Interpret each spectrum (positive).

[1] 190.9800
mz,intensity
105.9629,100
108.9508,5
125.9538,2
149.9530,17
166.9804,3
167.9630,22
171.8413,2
Likely inorganic or metal-containing ion. (p = 0.80). tR 361 s.

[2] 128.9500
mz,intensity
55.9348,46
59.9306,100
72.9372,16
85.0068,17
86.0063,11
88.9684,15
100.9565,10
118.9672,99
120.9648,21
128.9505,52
Likely inorganic or metal-containing ion. (p = 0.80). tR 362 s.

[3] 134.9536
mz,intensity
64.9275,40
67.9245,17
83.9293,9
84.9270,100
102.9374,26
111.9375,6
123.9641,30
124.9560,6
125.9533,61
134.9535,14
Likely inorganic or metal-containing ion. (p = 0.80). tR 362 s.

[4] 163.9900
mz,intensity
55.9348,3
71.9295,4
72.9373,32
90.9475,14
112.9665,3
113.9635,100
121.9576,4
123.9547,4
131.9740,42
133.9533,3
Likely inorganic or metal-containing ion. (p = 0.80). tR 362 s.

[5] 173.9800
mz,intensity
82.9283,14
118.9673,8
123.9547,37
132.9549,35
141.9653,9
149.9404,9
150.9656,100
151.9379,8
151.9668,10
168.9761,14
Likely inorganic or metal-containing ion. (p = 0.80). tR 363 s.

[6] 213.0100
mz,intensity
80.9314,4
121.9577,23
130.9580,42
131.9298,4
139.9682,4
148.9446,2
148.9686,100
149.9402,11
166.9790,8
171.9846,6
Likely inorganic or metal-containing ion. (p = 0.80). tR 363 s.

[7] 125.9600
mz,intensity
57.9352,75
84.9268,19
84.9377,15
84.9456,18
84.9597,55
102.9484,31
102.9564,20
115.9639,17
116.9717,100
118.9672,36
Likely inorganic or metal-containing ion. (p = 0.80). tR 363 s.

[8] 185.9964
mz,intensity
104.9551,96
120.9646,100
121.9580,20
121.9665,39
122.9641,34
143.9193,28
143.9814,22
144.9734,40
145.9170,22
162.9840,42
Likely inorganic or metal-containing ion. (p = 0.65). tR 364 s.

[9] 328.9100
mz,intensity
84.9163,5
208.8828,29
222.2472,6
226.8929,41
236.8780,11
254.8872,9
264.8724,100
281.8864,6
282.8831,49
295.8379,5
Likely inorganic or metal-containing ion. (p = 0.80). tR 364 s.

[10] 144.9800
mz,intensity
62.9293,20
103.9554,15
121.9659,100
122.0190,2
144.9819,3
Likely inorganic or metal-containing ion. A better scan would help confirm this. (p = 0.78). tR 364 s.

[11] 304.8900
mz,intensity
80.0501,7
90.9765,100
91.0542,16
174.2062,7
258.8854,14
Likely inorganic or metal-containing ion. A better scan would help confirm this. (p = 0.78). tR 365 s.

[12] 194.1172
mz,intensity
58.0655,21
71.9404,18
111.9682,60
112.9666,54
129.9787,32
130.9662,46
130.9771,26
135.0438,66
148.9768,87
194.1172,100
Ion C11H16NO2+, likely [M]+ of C11H16NO2; structure open. Some main peaks are unassigned, so the spectrum may be mixed. tR 365 s.

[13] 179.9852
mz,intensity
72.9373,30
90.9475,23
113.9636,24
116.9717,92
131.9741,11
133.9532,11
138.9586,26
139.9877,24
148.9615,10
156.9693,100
Probably not a sample metabolite as such: iron adduct ion, FeC5H6N3O+. (p = 0.97). tR 366 s.

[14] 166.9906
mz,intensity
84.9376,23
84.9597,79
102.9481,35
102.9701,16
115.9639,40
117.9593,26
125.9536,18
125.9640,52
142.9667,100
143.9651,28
Likely inorganic or metal-containing ion. (p = 0.80). tR 366 s.

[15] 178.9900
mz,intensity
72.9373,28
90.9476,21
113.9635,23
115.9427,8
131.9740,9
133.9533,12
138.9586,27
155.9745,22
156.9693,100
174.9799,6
Likely inorganic or metal-containing ion. (p = 0.80). tR 367 s.

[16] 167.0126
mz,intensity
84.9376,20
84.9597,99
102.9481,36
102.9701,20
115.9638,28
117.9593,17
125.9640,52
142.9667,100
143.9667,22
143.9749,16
Likely inorganic or metal-containing ion. (p = 0.80). tR 367 s.

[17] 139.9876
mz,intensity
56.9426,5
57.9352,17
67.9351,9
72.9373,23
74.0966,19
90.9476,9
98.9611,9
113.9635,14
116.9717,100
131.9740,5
Likely inorganic or metal-containing ion. (p = 0.80). tR 368 s.

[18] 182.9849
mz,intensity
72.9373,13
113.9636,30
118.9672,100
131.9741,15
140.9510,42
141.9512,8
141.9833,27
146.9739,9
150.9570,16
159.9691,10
Likely inorganic or metal-containing ion. (p = 0.80). tR 369 s.

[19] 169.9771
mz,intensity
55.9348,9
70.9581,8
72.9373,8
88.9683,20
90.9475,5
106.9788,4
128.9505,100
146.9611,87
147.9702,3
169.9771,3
Likely inorganic or metal-containing ion. (p = 0.80). tR 369 s.

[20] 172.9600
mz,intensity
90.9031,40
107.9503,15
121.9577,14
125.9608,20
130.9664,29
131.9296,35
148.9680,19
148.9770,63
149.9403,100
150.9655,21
Likely inorganic or metal-containing ion. (p = 0.80). tR 370 s.

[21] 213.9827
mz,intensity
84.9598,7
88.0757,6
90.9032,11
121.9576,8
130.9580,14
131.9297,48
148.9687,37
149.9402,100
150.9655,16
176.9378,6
Likely inorganic or metal-containing ion. (p = 0.80). tR 371 s.

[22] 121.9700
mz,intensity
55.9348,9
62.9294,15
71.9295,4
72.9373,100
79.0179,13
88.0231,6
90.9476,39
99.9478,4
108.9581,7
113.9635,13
Likely inorganic or metal-containing ion. (p = 0.80). tR 371 s.

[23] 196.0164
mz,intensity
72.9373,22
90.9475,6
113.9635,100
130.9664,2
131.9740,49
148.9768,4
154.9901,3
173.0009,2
Likely inorganic or metal-containing ion. (p = 0.80). tR 374 s.

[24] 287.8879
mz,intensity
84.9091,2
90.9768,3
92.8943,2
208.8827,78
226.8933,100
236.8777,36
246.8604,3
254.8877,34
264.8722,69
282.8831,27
Likely inorganic or metal-containing ion. (p = 0.80). tR 374 s.

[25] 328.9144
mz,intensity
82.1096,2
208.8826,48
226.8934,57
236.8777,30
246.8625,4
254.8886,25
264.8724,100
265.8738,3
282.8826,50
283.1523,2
Likely inorganic or metal-containing ion. (p = 0.80). tR 374 s.

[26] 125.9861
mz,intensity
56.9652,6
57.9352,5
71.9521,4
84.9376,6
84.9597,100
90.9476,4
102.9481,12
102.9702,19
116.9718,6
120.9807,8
Likely inorganic or metal-containing ion. (p = 0.80). tR 376 s.

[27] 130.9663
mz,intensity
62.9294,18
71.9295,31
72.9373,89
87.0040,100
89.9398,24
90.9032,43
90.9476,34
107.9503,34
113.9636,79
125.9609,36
Likely inorganic or metal-containing ion. (p = 0.80). tR 376 s.

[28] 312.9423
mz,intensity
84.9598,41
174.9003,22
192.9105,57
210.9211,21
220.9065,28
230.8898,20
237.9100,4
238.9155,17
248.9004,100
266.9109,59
Likely inorganic or metal-containing ion. (p = 0.80). tR 377 s.

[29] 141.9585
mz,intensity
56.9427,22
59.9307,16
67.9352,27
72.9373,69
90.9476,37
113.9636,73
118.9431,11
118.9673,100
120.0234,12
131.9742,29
Likely inorganic or metal-containing ion. (p = 0.80). tR 378 s.

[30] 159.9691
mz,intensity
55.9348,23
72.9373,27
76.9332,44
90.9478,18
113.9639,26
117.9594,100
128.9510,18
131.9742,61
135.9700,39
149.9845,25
Likely inorganic or metal-containing ion. (p = 0.80). tR 379 s.

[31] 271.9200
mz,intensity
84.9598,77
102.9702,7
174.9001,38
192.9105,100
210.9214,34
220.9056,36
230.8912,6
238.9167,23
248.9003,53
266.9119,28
Likely inorganic or metal-containing ion. (p = 0.80). tR 379 s.

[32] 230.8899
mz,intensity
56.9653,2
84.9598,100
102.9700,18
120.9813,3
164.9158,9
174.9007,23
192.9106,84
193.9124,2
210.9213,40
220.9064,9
Likely inorganic or metal-containing ion. (p = 0.80). tR 380 s.

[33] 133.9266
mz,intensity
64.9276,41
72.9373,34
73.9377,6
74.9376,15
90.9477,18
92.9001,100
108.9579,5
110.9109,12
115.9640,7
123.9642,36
Likely inorganic or metal-containing ion. (p = 0.80). tR 383 s.

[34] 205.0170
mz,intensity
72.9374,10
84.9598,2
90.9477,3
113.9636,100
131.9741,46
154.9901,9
Likely inorganic or metal-containing ion. (p = 0.80). tR 383 s.

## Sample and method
Instrument: Q Exactive
Run type: blank
Method: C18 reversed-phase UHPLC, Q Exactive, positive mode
Study: SEED - Rat Cecum
